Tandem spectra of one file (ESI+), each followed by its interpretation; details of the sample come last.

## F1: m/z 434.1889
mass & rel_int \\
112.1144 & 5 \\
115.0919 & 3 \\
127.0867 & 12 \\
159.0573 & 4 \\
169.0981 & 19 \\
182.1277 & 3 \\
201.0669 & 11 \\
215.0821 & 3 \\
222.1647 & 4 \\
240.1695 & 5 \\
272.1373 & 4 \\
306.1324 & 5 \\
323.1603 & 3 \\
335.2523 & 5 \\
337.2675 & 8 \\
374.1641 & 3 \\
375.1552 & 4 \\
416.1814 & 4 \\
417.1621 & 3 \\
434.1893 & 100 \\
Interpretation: Tentative composition C17H32N5O4S2+. RT 0.6 min.

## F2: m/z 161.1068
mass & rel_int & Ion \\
91.0527 & 4 &  \\
103.0545 & 9 & C8H7+ (loss of C2H6N2) \\
115.0541 & 3 &  \\
116.0521 & 5 &  \\
117.0568 & 9 &  \\
118.0634 & 4 &  \\
130.0627 & 4 &  \\
134.0579 & 2 &  \\
142.0662 & 4 &  \\
143.0732 & 20 & C10H9N+• \\
144.0805 & 100 & C10H10N+ (loss of NH3) \\
145.0838 & 15 &  \\
146.0621 & 2 &  \\
Interpretation: [M+H]+ of C10H12N2, probably Tryptamine, NCCc1c[nH]c2ccccc12. Likely class: Indoles and derivatives. RT 1.5 min.
Candidates for C10H12N2 [M+H]+, with the chance of each: Tryptamine, NCCc1c[nH]c2ccccc12: 0.80; not listed: 0.20

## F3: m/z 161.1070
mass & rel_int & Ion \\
103.0528 & 5 &  \\
115.0542 & 8 & C9H7+ (loss of CH6N2) \\
116.0592 & 4 &  \\
117.0552 & 13 &  \\
117.0693 & 8 & C9H9+ (loss of CH4N2) \\
118.0694 & 6 &  \\
127.0508 & 4 &  \\
128.0494 & 3 &  \\
143.0720 & 27 & C10H9N+• \\
144.0801 & 100 & C10H10N+ (loss of NH3) \\
145.0828 & 18 &  \\
146.0880 & 3 &  \\
155.0616 & 5 &  \\
Interpretation: [M+H]+ of C10H12N2, probably Tryptamine, NCCc1c[nH]c2ccccc12. Likely class: Indoles and derivatives. RT 1.5 min.
Candidates for C10H12N2 [M+H]+, with the chance of each: Tryptamine, NCCc1c[nH]c2ccccc12: 0.83; not listed: 0.17

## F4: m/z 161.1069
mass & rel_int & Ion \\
91.0566 & 3 &  \\
103.0521 & 3 &  \\
115.0539 & 13 & C9H7+ (loss of CH6N2) \\
116.0566 & 5 &  \\
117.0690 & 18 & C9H9+ (loss of CH4N2) \\
142.0648 & 3 &  \\
143.0722 & 21 & C10H9N+• \\
144.0804 & 100 & C10H10N+ (loss of NH3) \\
145.0830 & 16 &  \\
Interpretation: [M+H]+ of C10H12N2, probably Tryptamine, NCCc1c[nH]c2ccccc12. Likely class: Indoles and derivatives. RT 1.6 min.
Candidates for C10H12N2 [M+H]+, with the chance of each: Tryptamine, NCCc1c[nH]c2ccccc12: 0.83; not listed: 0.17

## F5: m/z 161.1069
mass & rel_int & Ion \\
103.0565 & 7 &  \\
115.0531 & 13 & C9H7+ (loss of CH6N2) \\
116.0622 & 3 &  \\
118.0667 & 6 &  \\
128.0476 & 7 &  \\
142.0662 & 6 &  \\
143.0724 & 29 & C10H9N+• \\
144.0430 & 3 &  \\
144.0806 & 100 & C10H10N+ (loss of NH3) \\
145.0627 & 4 &  \\
145.0843 & 22 &  \\
Interpretation: [M+H]+ of C10H12N2, probably Tryptamine, NCCc1c[nH]c2ccccc12. Likely class: Indoles and derivatives. RT 1.6 min.
Candidates for C10H12N2 [M+H]+, with the chance of each: Tryptamine, NCCc1c[nH]c2ccccc12: 0.82; not listed: 0.18

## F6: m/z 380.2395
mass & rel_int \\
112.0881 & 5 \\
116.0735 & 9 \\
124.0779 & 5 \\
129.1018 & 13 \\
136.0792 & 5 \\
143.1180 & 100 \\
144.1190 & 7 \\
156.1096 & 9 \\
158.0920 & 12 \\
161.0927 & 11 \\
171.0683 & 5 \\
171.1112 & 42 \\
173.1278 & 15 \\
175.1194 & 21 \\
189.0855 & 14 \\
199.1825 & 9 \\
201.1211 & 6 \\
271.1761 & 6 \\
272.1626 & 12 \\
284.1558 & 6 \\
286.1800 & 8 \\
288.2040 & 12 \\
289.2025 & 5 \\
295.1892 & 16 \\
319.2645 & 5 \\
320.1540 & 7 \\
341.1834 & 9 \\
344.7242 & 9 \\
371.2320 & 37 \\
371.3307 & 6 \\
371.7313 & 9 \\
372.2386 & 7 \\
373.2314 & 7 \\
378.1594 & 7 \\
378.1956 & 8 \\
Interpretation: By mass alone: 158.0920 C6H12N3O2+, 143.1180 C7H15N2O+. RT 3.4 min.

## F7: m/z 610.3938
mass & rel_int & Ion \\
121.0616 & 4 &  \\
121.0999 & 3 &  \\
128.0699 & 11 & C6H10NO2+ \\
136.0734 & 2 &  \\
156.1031 & 3 &  \\
159.0889 & 2 &  \\
159.1160 & 6 & C12H15+ \\
173.1343 & 4 &  \\
178.1246 & 3 &  \\
255.1417 & 5 &  \\
255.2101 & 6 & C19H27+ \\
273.2234 & 2 &  \\
284.1987 & 3 &  \\
295.1508 & 3 &  \\
303.0496 & 4 & C15H11O7+ \\
401.2124 & 2 &  \\
430.3376 & 5 &  \\
448.3422 & 3 &  \\
557.3306 & 2 &  \\
590.3713 & 10 &  \\
591.3668 & 4 &  \\
592.3818 & 100 & C33H54NO8+ (loss of H2O) \\
593.3854 & 43 &  \\
594.3926 & 7 &  \\
595.3951 & 3 &  \\
601.7769 & 5 &  \\
608.3752 & 6 &  \\
610.3932 & 25 & C33H56NO9+ precursor \\
Interpretation: Ion C33H56NO9+, likely [M+H]+ of C33H55NO9; structure open. Likely class: Steroids and steroid derivatives. A better scan would help confirm this. RT 3.6 min.
Candidates for C33H55NO9 [M+H]+, with the chance of each: CC1C2C(CC3C4CCC5CC(OC6OC(CO)C(O)C(O)C6O)CCC5(C)C4CCC32C)OC12NCC(CO)CC2O (in silico): 0.15; not listed: 0.85

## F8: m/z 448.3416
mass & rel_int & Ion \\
128.0707 & 8 & C6H10NO2+ \\
140.1071 & 5 & C8H14NO+ \\
143.0770 & 3 &  \\
147.1160 & 6 & C11H15+ \\
161.1343 & 9 &  \\
189.0855 & 4 &  \\
201.1237 & 5 &  \\
215.1831 & 7 &  \\
233.1434 & 8 &  \\
255.2095 & 6 & C19H27+ \\
273.2252 & 5 &  \\
274.2212 & 5 &  \\
301.1528 & 5 &  \\
383.2907 & 6 &  \\
395.2246 & 6 &  \\
413.2315 & 5 &  \\
428.3121 & 4 &  \\
430.3319 & 100 & C27H44NO3+ (loss of H2O) \\
431.2449 & 5 &  \\
431.3337 & 34 &  \\
432.3361 & 12 &  \\
448.3412 & 23 & C27H46NO4+ precursor \\
Interpretation: Tentative composition C27H46NO4+. The call may need more than this one scan. RT 3.6 min.

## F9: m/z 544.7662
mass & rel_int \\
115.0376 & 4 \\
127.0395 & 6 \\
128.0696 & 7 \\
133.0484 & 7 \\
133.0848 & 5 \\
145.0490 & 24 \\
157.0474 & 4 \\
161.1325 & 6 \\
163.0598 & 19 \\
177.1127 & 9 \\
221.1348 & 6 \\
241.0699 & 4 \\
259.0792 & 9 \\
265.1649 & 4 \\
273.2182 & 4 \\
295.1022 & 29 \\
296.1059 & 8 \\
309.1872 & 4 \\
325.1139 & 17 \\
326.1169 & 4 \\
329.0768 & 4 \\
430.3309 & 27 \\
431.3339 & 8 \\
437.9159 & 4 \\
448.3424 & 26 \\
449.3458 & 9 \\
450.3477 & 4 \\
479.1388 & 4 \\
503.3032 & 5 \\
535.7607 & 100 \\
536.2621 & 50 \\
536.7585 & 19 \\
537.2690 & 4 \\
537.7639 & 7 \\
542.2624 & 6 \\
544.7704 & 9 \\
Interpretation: By mass alone: 161.1325 C12H17+, 127.0395 C6H7O3+. RT 3.6 min.

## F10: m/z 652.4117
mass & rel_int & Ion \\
133.0856 & 12 & C6H13O3+ from *CCOCCOCCO \\
164.0712 & 4 & C9H10NO2+ \\
177.1107 & 11 &  \\
221.1358 & 8 &  \\
263.1435 & 2 & C19H19O+ \\
265.1645 & 7 & C12H25O6+ from *CCOCCOCCOCCOCCOCCO \\
309.1858 & 7 & C21H25O2+ \\
337.2716 & 3 & C21H37O3+ \\
353.2071 & 4 &  \\
397.2422 & 3 &  \\
547.3431 & 4 &  \\
635.3851 & 50 & C28H59O15+ (loss of NH3) \\
636.3873 & 12 &  \\
637.3813 & 9 &  \\
652.4092 & 100 & C28H62NO15+ precursor \\
Interpretation: [M+NH4]+ of C28H58O15, probably HO-PEG14-OH, OCCOCCOCCOCCOCCOCCOCCOCCOCCOCCOCCOCCOCCOCCO. Likely class: Organooxygen compounds. RT 3.7 min.
Candidates for C28H58O15 [M+NH4]+, with the chance of each: HO-PEG14-OH, OCCOCCOCCOCCOCCOCCOCCOCCOCCOCCOCCOCCOCCOCCO: 0.79; not listed: 0.21

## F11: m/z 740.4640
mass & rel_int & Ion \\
117.0930 & 2 &  \\
131.0682 & 6 &  \\
133.0855 & 25 & C6H13O3+ \\
134.0884 & 3 &  \\
175.0972 & 3 &  \\
177.1127 & 9 & C8H17O4+ \\
178.1153 & 3 &  \\
265.1668 & 3 &  \\
309.1878 & 2 &  \\
397.2456 & 3 &  \\
679.4036 & 2 &  \\
723.4359 & 29 & C32H67O17+ (loss of NH3) \\
724.4368 & 12 &  \\
725.4395 & 2 &  \\
740.4634 & 100 & C32H70NO17+ precursor \\
Interpretation: [M+NH4]+ of C32H66O17; best candidate, uncertain: HO-PEG16-OH, OCCOCCOCCOCCOCCOCCOCCOCCOCCOCCOCCOCCOCCOCCOCCOCCO. Likely class: Organooxygen compounds. RT 3.8 min.
Candidates for C32H66O17 [M+NH4]+, with the chance of each: HO-PEG16-OH, OCCOCCOCCOCCOCCOCCOCCOCCOCCOCCOCCOCCOCCOCCOCCOCCO: 0.54; not listed: 0.46

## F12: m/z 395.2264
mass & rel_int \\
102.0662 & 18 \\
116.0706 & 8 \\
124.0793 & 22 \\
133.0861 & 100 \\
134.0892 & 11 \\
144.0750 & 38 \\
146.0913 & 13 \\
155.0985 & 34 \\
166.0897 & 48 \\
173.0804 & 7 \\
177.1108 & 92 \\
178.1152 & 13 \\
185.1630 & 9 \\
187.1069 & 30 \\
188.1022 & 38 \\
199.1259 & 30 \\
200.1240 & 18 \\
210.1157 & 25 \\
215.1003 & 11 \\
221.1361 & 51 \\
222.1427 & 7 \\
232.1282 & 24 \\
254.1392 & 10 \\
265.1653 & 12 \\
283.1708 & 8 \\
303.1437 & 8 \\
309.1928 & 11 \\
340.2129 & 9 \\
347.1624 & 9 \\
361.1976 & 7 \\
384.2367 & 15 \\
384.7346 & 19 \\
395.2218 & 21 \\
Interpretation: By mass alone: 146.0913 C5H12N3O2+, 133.0861 C6H13O3+, 116.0706 C5H10NO2+. Possible markers: 133.0861 (polyethylene glycol unit). RT 3.9 min.

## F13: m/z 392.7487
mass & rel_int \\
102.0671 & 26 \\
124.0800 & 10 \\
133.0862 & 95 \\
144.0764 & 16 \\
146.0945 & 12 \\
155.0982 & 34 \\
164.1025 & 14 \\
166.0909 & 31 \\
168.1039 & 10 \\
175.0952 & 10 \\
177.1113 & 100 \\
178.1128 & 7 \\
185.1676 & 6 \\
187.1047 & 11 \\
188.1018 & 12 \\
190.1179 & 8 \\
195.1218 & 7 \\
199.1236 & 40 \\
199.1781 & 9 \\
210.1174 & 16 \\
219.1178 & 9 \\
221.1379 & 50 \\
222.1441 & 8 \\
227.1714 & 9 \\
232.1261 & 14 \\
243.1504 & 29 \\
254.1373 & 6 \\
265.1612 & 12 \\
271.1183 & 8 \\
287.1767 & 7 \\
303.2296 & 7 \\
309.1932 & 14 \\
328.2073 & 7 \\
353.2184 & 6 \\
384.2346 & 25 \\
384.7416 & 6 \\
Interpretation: By mass alone: 144.0764 C5H10N3O2+, 133.0862 C6H13O3+. Possible markers: 133.0862 (polyethylene glycol unit). RT 3.9 min.

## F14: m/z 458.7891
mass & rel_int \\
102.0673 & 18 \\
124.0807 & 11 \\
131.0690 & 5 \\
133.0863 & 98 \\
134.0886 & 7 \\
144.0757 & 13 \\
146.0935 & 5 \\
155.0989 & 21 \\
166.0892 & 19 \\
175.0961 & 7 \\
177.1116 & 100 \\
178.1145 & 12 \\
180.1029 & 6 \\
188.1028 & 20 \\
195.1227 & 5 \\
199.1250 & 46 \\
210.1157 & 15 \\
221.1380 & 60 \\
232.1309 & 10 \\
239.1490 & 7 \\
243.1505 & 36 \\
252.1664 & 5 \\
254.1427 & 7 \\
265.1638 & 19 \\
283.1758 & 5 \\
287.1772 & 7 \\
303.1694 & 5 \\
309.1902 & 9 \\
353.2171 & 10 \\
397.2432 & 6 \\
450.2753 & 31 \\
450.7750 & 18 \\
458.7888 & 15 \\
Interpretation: By mass alone: 144.0757 C5H10N3O2+, 133.0863 C6H13O3+. Possible markers: 133.0863 (polyethylene glycol unit). RT 4.0 min.

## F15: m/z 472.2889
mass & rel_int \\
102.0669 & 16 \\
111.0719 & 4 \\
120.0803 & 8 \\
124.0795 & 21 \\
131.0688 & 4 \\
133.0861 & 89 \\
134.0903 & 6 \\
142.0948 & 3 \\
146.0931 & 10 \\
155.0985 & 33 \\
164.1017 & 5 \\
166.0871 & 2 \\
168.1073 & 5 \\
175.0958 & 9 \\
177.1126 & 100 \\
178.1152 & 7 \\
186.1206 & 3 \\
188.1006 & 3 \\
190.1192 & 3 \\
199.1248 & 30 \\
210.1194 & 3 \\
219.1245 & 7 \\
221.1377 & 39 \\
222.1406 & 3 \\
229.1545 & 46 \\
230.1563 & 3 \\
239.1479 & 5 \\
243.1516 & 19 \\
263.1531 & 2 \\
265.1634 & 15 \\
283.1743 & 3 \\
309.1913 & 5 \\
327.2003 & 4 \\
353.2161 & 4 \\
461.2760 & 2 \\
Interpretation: By mass alone: 133.0861 C6H13O3+, 120.0803 C8H10N+. Possible markers: 133.0861 (polyethylene glycol unit). RT 4.0 min.

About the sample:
Source: Homo sapiens
Acquired on: maXis
Study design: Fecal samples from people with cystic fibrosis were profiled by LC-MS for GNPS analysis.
This injection: clinical group: cystic fibrosis; material: feces
Title: CF Fecal study
Keywords: cystic fibrosis, fecal
